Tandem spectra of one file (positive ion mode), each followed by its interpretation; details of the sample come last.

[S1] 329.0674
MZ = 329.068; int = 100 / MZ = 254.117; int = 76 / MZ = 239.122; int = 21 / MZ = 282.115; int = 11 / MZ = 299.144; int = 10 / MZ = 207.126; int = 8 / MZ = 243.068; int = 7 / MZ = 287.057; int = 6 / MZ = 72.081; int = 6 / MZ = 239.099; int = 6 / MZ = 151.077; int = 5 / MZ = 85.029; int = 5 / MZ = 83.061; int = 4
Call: The ion is C13H14N4NaO3S+. This ion alone may not settle the call. Some main peaks are unassigned, so the spectrum may be mixed. tR 1.8 min.

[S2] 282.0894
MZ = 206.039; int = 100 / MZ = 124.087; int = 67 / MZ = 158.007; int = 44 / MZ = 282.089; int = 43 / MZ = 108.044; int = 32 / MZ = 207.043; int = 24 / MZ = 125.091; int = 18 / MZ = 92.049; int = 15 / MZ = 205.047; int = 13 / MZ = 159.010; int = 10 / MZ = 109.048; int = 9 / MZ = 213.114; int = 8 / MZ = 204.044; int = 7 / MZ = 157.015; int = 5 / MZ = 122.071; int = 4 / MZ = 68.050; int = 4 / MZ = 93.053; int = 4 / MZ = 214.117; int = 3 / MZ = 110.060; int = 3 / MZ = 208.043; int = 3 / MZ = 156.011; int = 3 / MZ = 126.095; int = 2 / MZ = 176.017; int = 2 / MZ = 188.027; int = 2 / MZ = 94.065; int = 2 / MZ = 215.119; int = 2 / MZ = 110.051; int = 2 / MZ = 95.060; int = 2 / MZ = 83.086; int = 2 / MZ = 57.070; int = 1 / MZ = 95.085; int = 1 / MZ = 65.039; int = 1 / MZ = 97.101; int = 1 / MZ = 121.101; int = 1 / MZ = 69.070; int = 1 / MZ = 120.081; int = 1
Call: By mass alone: 92.049 C6H6N+. Formula candidates: C12H16N3O3S+ 0.12. tR 1.9 min.

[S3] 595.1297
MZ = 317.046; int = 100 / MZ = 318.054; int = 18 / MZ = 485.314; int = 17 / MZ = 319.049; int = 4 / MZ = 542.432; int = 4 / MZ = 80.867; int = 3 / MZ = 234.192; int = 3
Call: Formula candidates: C26H27O16+ 0.63. If right, neutral C26H26O16, [M+H]+. tR 1.9 min.

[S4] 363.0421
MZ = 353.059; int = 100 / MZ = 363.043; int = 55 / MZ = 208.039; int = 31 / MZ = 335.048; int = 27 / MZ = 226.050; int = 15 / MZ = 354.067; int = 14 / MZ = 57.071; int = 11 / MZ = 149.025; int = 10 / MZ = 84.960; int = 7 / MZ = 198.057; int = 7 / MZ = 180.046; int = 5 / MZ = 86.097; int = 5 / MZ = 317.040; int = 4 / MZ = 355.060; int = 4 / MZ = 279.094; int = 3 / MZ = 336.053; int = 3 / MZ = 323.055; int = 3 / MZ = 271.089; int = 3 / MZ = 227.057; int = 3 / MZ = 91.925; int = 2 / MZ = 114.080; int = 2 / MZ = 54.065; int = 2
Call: Losses from the precursor: CO to 335.048. By mass alone: 57.071 C4H9+. tR 1.9 min.

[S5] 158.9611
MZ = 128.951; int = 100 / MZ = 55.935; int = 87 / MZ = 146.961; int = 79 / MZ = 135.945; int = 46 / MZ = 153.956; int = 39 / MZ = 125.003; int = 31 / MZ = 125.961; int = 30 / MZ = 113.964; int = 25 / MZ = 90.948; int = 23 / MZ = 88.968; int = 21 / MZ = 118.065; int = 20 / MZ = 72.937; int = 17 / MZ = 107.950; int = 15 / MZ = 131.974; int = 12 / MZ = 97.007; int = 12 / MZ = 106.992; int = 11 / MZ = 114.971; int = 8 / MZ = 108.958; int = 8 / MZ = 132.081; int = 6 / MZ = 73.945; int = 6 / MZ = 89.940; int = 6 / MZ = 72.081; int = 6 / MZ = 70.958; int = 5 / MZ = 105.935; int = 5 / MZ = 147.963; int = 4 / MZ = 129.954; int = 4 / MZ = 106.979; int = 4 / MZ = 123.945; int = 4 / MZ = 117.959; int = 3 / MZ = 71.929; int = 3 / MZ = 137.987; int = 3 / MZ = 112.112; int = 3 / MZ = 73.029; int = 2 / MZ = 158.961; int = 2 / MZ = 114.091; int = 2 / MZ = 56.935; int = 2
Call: Reads as inorganic or metal-containing ion. tR 1.9 min.

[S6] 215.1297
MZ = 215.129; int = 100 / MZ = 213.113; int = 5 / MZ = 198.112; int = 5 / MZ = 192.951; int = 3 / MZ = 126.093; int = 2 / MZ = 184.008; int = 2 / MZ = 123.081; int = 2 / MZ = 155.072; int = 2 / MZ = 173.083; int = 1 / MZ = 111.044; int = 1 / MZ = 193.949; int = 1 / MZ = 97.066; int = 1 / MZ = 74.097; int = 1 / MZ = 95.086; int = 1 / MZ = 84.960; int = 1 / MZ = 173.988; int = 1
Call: Losses from the precursor: C3H6 to 173.083. By mass alone: 123.081 C8H11O+, 111.044 C6H7O2+, 97.066 C6H9O+, 95.086 C7H11+, 74.097 C4H12N+. tR 1.9 min.

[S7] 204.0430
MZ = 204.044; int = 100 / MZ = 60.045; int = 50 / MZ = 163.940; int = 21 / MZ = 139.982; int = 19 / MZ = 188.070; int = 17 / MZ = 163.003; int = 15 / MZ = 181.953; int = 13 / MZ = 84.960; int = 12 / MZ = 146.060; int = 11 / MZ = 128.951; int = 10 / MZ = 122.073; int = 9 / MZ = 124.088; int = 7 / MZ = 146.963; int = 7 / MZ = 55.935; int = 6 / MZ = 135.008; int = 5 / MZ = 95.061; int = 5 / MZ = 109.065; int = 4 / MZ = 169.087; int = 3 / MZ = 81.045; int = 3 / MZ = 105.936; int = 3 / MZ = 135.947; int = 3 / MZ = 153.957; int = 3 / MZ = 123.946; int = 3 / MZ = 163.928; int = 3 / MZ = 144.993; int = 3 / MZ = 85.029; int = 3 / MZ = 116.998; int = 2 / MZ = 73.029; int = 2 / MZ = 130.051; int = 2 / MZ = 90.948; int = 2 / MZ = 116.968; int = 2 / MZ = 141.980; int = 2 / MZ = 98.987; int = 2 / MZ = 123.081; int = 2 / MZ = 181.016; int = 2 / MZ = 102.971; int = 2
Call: Reads as inorganic or metal-containing ion. This scan alone may not settle the call. tR 1.9 min.

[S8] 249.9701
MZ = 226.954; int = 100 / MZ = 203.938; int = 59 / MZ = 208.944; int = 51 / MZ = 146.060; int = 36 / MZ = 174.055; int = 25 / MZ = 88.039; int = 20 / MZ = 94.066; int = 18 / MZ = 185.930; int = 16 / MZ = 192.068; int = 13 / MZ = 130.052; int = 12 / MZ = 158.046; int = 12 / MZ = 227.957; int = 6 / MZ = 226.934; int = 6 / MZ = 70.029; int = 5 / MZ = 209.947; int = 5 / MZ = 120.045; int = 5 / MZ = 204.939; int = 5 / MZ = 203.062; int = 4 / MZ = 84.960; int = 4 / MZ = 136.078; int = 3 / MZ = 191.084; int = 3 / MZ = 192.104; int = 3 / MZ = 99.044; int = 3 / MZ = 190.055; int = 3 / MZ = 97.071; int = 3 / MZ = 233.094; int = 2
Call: Reads as inorganic or metal-containing ion. This scan alone may not settle the call. tR 1.9 min.

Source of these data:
Species: Homo sapiens
Instrument: Q Exactive
Preparation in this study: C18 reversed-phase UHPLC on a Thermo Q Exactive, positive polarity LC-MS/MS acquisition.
Material: blood plasma
Method: C18 RP-UHPLC, positive mode, Q Exactive
Data set: ONR HumanStudy
